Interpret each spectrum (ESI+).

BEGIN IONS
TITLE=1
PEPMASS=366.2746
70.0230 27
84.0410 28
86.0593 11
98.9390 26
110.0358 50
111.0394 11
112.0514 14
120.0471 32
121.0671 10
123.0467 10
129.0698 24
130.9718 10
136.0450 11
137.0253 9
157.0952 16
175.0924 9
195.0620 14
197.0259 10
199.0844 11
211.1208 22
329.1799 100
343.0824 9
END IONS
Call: By mass alone: 129.0698 C10H9+, 86.0593 C4H8NO+. RT 249 s.

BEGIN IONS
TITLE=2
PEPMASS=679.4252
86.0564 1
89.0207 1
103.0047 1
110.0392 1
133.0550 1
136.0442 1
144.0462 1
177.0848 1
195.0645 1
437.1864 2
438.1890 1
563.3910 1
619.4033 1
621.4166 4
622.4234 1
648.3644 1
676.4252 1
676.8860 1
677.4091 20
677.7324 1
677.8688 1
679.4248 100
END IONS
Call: Best ion formula, uncertain: C32H64NaO13+. RT 269 s.

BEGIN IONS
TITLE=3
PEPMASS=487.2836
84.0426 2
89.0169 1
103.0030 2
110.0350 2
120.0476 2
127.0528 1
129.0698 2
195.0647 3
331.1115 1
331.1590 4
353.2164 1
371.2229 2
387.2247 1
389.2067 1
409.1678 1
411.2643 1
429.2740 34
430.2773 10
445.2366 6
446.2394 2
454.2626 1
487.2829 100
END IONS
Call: Neutral losses: C3H6 to 445.2366. By mass alone: 129.0698 C10H9+, 110.0350 C4H4N3O+. RT 269 s.

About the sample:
Sample origin: Paenibacillus
Acquired on: impact HD
Time: 96 h
Medium: Nutrient Broth
Material: bacterial culture extract
Project: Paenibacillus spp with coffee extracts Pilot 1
